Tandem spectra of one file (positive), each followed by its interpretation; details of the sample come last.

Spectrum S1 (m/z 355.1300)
# dominant, >33%
136.0759 [C8H10NO+]
# intermediate, 8-33%
108.0809 [C7H10N+] 172.0396 [C10H6NO2+] 204.0659 [C11H10NO3+]
What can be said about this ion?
Ion formula probably C19H19N2O5+. Another ion of the same compound would help confirm this. Retention time: 3.2 min.

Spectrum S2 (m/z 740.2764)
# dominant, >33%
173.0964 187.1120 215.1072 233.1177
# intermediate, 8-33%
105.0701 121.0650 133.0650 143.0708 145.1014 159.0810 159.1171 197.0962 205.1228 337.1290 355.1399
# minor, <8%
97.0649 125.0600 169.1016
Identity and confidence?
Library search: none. Ranked ion formulas (unconfirmed): C34H46NO17+ (100% of fragment height). The first would be C34H42O17 as [M+NH4]+. Assuming C34H46NO17+: main product ions: 355.1399 C17H23O8+, 337.1290 C17H21O7+, 233.1177 C14H17O3+, 215.1072 C14H15O2+, 205.1228 C13H17O2+, 197.0962 C14H13O+, 187.1120 C13H15O+, 173.0964 C12H13O+, 169.1016 C13H13+, 159.1171 C12H15+, 159.0810 C11H11O+, 145.1014 C11H13+, 143.0708 C7H11O3+, 133.0650 C9H9O+, 125.0600 C7H9O2+, 121.0650 C8H9O+, 105.0701 C8H9+, 97.0649 C6H9O+. Retention time: 3.3 min.

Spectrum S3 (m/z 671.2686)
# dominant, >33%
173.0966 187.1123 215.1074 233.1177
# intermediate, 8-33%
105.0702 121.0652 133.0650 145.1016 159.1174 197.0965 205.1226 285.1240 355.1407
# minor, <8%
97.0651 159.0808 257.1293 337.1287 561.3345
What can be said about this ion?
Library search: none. Ranked ion formulas (unconfirmed): C33H44NaO13+ (91% of fragment height); C30H43N2O15+ (95% of fragment height). By mass alone: 159.1174 C12H15+, 145.1016 C11H13+, 121.0652 C8H9O+, 105.0702 C8H9+, 97.0651 C6H9O+. Retention time: 3.3 min.

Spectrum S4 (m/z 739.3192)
# dominant, >33%
145.1014 [C11H13+] 173.0965 [C12H13O+] 187.1120 [C13H15O+] 205.1226 [C13H17O2+] 215.1072 [C14H15O2+] 233.1177 [C14H17O3+]
# intermediate, 8-33%
105.0701 [C8H9+] 121.0650 [C8H9O+] 133.0650 [C9H9O+] 159.0811 [C11H11O+] 159.1172 [C12H15+] 169.1018 [C13H13+] 193.1227 [C12H17O2+] 197.0964 [C14H13O+] 337.1286 [C17H21O7+]
# minor, <8%
93.0703 [C7H9+] 125.0600 [C7H9O2+] 143.0704 [C7H11O3+]
Best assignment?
Likely formula C36H50O16 ([M+H]+, ion C36H51O16+). Another ion of the same compound would help confirm this. Retention time: 3.3 min.

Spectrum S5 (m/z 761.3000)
# dominant, >33%
613.2995 717.3107 [C35H50NaO14+] 761.3003 [precursor]
# intermediate, 8-33%
291.1201 [C14H20NaO5+] 543.2205 [C27H36NaO10+] 558.2448 657.2895
# minor, <8%
263.1252 [C13H20NaO4+] 407.1696 425.1781 [C19H30NaO9+] 479.1906 557.2374 639.2808 675.2969 [C33H48NaO13+]
Annotation?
Likely formula C36H50O16 ([M+Na]+, ion C36H50NaO16+). Retention time: 3.4 min.

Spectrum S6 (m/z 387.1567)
# dominant, >33%
136.0759 [C8H10NO+]
# intermediate, 8-33%
108.0809 [C7H10N+] 172.0396 [C10H6NO2+] 204.0659 [C11H10NO3+] 355.1298 [C19H19N2O5+]
Annotation?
Likely formula C20H22N2O6 ([M+H]+, ion C20H23N2O6+). Another ion of the same compound would help confirm this. Retention time: 3.4 min.

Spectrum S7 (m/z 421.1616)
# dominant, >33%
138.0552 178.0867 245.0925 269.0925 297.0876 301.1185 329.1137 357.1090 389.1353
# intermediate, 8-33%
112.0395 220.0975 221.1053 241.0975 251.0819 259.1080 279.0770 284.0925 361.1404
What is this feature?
Reads as metal adduct ion. Retention time: 3.4 min.

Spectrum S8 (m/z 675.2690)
# dominant, >33%
454.1421 472.1521 [C26H22N3O6+] 492.1783 [C26H26N3O7+] 504.1768 [C27H26N3O7+] 657.2581 [C35H37N4O9+]
# intermediate, 8-33%
110.0968 [C7H12N+] 120.0808 [C8H10N+] 138.0918 [C8H12NO+] 150.0919 [C9H12NO+] 166.0870 [C9H12NO2+] 426.1464 [C25H20N3O4+] 442.1766 [C26H24N3O4+] 460.1872 [C26H26N3O5+] 474.1668 [C26H24N3O6+] 486.1691 [C32H24NO4+] 488.1838 625.2283 [C34H33N4O8+] 639.2475 [C35H35N4O8+]
Identity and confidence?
Likely formula C35H38N4O10 ([M+H]+, ion C35H39N4O10+). Likely class: Tetrapyrroles and derivatives. Retention time: 3.4 min.

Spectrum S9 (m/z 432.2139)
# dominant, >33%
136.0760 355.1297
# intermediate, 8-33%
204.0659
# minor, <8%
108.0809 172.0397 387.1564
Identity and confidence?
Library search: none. Ranked ion formulas (unconfirmed): C22H30N3O6+ (100% of fragment height). The first would be C22H29N3O6 as [M+H]+. Assuming C22H30N3O6+: peaks explained: 387.1564 C20H23N2O6+, 355.1297 C19H19N2O5+, 204.0659 C11H10NO3+, 172.0397 C10H6NO2+, 136.0760 C8H10NO+, 108.0809 C7H10N+. Retention time: 3.4 min.

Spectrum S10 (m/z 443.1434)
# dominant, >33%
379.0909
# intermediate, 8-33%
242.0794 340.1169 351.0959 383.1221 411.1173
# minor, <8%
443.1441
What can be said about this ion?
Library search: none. Ranked ion formulas (unconfirmed): C20H24N2NaO8+ (100% of fragment height). The first would be C20H24N2O8 as [M+Na]+. Assuming C20H24N2NaO8+: fragments: 411.1173 C19H20N2NaO7+, 383.1221 C18H20N2NaO6+, 351.0959 C17H16N2NaO5+, 340.1169 C17H19NNaO5+, 242.0794 C12H13NNaO3+. Neutral losses: CH4O to 411.1173, C2H4O2 to 383.1221. Retention time: 3.4 min.

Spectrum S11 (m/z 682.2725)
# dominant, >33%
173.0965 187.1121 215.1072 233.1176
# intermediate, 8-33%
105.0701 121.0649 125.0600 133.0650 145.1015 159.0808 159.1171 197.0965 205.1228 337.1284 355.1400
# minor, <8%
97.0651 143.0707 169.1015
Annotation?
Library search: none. Ranked ion formulas (unconfirmed): C32H44NO15+ (100% of fragment height). The first would be C32H40O15 as [M+NH4]+. Assuming C32H44NO15+: main product ions: 355.1400 C17H23O8+, 337.1284 C17H21O7+, 233.1176 C14H17O3+, 215.1072 C14H15O2+, 205.1228 C13H17O2+, 197.0965 C14H13O+, 187.1121 C13H15O+, 173.0965 C12H13O+, 169.1015 C13H13+, 159.1171 C12H15+, 159.0808 C11H11O+, 145.1015 C11H13+, 143.0707 C7H11O3+, 133.0650 C9H9O+, 125.0600 C7H9O2+, 121.0649 C8H9O+, 105.0701 C8H9+, 97.0651 C6H9O+. Retention time: 3.4 min.

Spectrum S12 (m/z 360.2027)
# dominant, >33%
85.0650 [C5H9O+] 93.0701 [C7H9+] 95.0857 [C7H11+] 107.0857 [C8H11+] 121.1013 [C9H13+] 161.1326 [C12H17+] 203.1438 [C14H19O+] 221.1542 [C14H21O2+]
# intermediate, 8-33%
79.0545 [C6H7+] 81.0701 [C6H9+] 105.0701 [C8H9+] 119.0857 [C9H11+] 133.1015 [C10H13+] 139.0755 [C8H11O2+] 159.1179 [C12H15+] 175.1484 [C13H19+] 185.1331 [C14H17+]
# minor, <8%
111.0809 [C7H11O+]
Annotation?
Ion formula probably C17H30NO7+. Another ion of the same compound would help confirm this. Retention time: 3.5 min.

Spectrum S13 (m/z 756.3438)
# dominant, >33%
145.1013 [C11H13+] 173.0963 [C12H13O+] 187.1119 [C13H15O+] 205.1225 [C13H17O2+] 215.1070 [C14H15O2+] 233.1174 [C14H17O3+]
# intermediate, 8-33%
105.0700 [C8H9+] 121.0649 [C8H9O+] 133.0649 [C9H9O+] 159.1170 [C12H15+] 193.1225 [C12H17O2+] 197.0962 [C14H13O+] 223.1330 [C13H19O3+] 337.1281 [C17H21O7+] 355.1391 [C17H23O8+]
# minor, <8%
161.0964 [C11H13O+] 169.1013 [C13H13+] 499.1820 [C23H31O12+]
Which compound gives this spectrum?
Ion formula probably C36H54NO16+. Retention time: 3.5 min.

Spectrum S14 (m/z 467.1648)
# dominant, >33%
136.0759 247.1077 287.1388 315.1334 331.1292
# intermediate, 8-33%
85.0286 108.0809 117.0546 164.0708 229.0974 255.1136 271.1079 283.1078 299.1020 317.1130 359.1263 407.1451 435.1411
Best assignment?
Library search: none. Ranked ion formulas (unconfirmed): C21H27N2O10+ (95% of fragment height). By mass alone: 136.0759 C8H10NO+, 117.0546 C5H9O3+, 108.0809 C7H10N+, 85.0286 C4H5O2+. Retention time: 3.5 min.

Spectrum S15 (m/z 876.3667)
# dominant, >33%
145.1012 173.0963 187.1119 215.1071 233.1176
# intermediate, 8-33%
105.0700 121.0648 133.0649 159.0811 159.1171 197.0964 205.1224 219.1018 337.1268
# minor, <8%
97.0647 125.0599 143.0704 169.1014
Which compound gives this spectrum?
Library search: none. No confident formula. By mass alone: 169.1014 C13H13+, 159.1171 C12H15+, 145.1012 C11H13+, 143.0704 C7H11O3+, 125.0599 C7H9O2+, 121.0648 C8H9O+, 105.0700 C8H9+, 97.0647 C6H9O+. Retention time: 3.5 min.

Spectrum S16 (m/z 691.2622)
# dominant, >33%
136.0758 [C8H10NO+] 287.1025 [C15H15N2O4+] 305.1133 [C15H17N2O5+] 387.1558 [C20H23N2O6+]
# intermediate, 8-33%
108.0808 [C7H10N+] 154.0498 [C7H8NO3+] 160.0395 [C9H6NO2+] 164.0709 [C9H10NO2+] 241.0971 [C14H13N2O2+] 259.1080 [C14H15N2O3+] 269.0918 [C15H13N2O3+] 327.1337 [C18H19N2O4+] 337.1189 [C19H17N2O4+] 355.1296 [C19H19N2O5+] 369.1466 [C20H21N2O5+] 381.1091 [C20H17N2O6+]
# minor, <8%
136.0394 [C7H6NO2+] 623.2072
Annotation?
Ion formula probably C35H39N4O11+. Retention time: 3.5 min.

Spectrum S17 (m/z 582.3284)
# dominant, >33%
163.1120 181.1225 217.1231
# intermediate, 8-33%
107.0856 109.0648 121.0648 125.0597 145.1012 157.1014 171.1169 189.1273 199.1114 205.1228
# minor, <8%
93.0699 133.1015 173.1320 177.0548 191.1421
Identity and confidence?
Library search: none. Ranked ion formulas (unconfirmed): C30H48NO10+ (97% of fragment height). Assuming C30H48NO10+: fragment formulas: 217.1231 C14H17O2+, 205.1228 C13H17O2+, 199.1114 C14H15O+, 189.1273 C13H17O+, 181.1225 C11H17O2+, 177.0548 C10H9O3+, 173.1320 C13H17+, 171.1169 C13H15+, 163.1120 C11H15O+, 157.1014 C12H13+, 145.1012 C11H13+, 133.1015 C10H13+, 125.0597 C7H9O2+, 121.0648 C8H9O+, 109.0648 C7H9O+, 107.0856 C8H11+, 93.0699 C7H9+. Retention time: 3.6 min.

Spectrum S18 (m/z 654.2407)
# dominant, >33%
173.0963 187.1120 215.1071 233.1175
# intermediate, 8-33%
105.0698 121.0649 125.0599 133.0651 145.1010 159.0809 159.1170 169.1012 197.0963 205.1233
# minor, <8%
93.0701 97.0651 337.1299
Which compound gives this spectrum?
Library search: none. Ranked ion formulas (unconfirmed): C30H40NO15+ (100% of fragment height). The first would be C30H36O15 as [M+NH4]+. Assuming C30H40NO15+: fragments: 337.1299 C17H21O7+, 233.1175 C14H17O3+, 215.1071 C14H15O2+, 205.1233 C13H17O2+, 197.0963 C14H13O+, 187.1120 C13H15O+, 173.0963 C12H13O+, 169.1012 C13H13+, 159.1170 C12H15+, 159.0809 C11H11O+, 145.1010 C11H13+, 133.0651 C9H9O+, 125.0599 C7H9O2+, 121.0649 C8H9O+, 105.0698 C8H9+, 97.0651 C6H9O+, 93.0701 C7H9+. Retention time: 3.6 min.

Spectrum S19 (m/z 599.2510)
# dominant, >33%
162.0551 [C9H8NO2+] 272.1156 [C15H16N2O3+•] 285.1234 [C16H17N2O3+] 303.1338 [C16H19N2O4+] 599.2508 [precursor]
# intermediate, 8-33%
136.0758 [C8H10NO+] 138.0553 [C7H8NO2+] 243.1127 [C14H15N2O2+] 257.1282 [C15H17N2O2+] 271.1075 [C15H15N2O3+] 273.1237 [C15H17N2O3+] 297.1227 [C17H17N2O3+] 299.1027 [C16H15N2O4+] 313.1179 [C17H17N2O4+] 438.2031 [C24H28N3O5+]
# minor, <8%
134.0601 [C8H8NO+] 225.1038 420.1922 [C24H26N3O4+]
What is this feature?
Likely formula C33H34N4O7 ([M+H]+, ion C33H35N4O7+). Likely class: Tetrapyrroles and derivatives. Retention time: 3.6 min.
Ranked candidates for C33H34N4O7 [M+H]+: C=CC1=C(C)C(=Cc2[nH]c(C=C3N=C(C=C4NC(=O)C(C)=C4C4CO4)C(C)=C3CCC(=O)O)c(CCC(=O)O)c2C)NC1=O (in silico), p=0.06; C=CC1=C(C)C(=Cc2[nH]c(C(=O)c3[nH]c(C=C4NC(=O)C(C)=C4CCC(=O)O)c(CCC(=O)O)c3C)c(C)c2C=C)NC1=O, p=0.03; C=CC1=C(C)C(=Cc2[nH]c(C(=O)c3[nH]c(C=C4NC(=O)C(C)=C4C=C)c(C)c3CCC(=O)O)c(CCC(=O)O)c2C)NC1=O, p=0.03; other, p=0.88

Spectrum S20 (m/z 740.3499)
# dominant, >33%
173.0963 [C12H13O+] 187.1120 [C13H15O+] 215.1071 [C14H15O2+] 233.1175 [C14H17O3+]
# intermediate, 8-33%
105.0699 [C8H9+] 121.0650 [C8H9O+] 133.0650 [C9H9O+] 145.1013 [C11H13+] 159.1173 [C12H15+] 189.1276 [C13H17O+] 197.0963 [C14H13O+] 205.1225 [C13H17O2+] 207.1382 [C13H19O2+] 337.1278 [C17H21O7+] 355.1395 [C17H23O8+]
# minor, <8%
143.0703 [C7H11O3+] 159.0807 [C11H11O+] 169.1014 [C13H13+]
Annotation?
Ion formula probably C36H54NO15+. Retention time: 3.6 min.

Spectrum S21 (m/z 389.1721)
# dominant, >33%
122.0965 [C8H12N+] 204.0659 [C11H10NO3+] 339.1344 [C19H19N2O4+]
# intermediate, 8-33%
172.0395 [C10H6NO2+] 311.1388 [C18H19N2O3+] 361.1764 [C19H25N2O5+]
# minor, <8%
120.0807 [C8H10N+] 148.0757 [C9H10NO+] 150.0916 [C9H12NO+] 220.0607 [C11H10NO4+] 251.1183 [C16H15N2O+] 286.2383 305.1139 [C15H17N2O5+] 357.1456 [C19H21N2O5+]
What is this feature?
Ion formula probably C20H25N2O6+. Retention time: 3.7 min.

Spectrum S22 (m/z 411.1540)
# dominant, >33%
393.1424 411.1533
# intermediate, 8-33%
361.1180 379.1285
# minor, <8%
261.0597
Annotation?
Reads as metal adduct ion. Retention time: 3.7 min.

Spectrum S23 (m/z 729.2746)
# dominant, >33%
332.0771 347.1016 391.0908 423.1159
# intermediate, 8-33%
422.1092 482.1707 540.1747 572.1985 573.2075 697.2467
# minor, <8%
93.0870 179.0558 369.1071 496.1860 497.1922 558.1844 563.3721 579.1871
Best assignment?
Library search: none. Ranked ion formulas (unconfirmed): C32H45N2O17+ (85% of fragment height). Retention time: 3.7 min.

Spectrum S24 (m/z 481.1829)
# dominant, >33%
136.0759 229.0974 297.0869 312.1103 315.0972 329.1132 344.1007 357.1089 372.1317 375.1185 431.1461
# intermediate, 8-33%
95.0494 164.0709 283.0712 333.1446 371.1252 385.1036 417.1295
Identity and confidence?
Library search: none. No confident formula. By mass alone: 136.0759 C8H10NO+, 95.0494 C6H7O+. Retention time: 3.7 min.

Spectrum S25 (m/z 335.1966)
# dominant, >33%
120.0809 [C8H10N+] 180.1021 [C10H14NO2+]
# intermediate, 8-33%
86.0966 [C5H12N+] 128.1071 [C7H14NO+]
# minor, <8%
163.0754 [C10H11O2+]
Which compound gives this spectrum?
Tentatively COC(=O)C(Cc1ccccc1)NC(=O)C(CC(C)C)NC(C)=O or a related isomer (C18H26N2O4, [M+H]+). Retention time: 3.7 min.
Ranked candidates for C18H26N2O4 [M+H]+: COC(=O)C(Cc1ccccc1)NC(=O)C(CC(C)C)NC(C)=O, p=0.63; other, p=0.37

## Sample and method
Source: Cucumis melo (melon)
Acquired on: Q Exactive
Run details: treatment: co-inoculation Pseudomonas chlororaphis 1606 + Bacillus subtilis 3610; time: 5 days; material: leaves
Title: bacterized leaves
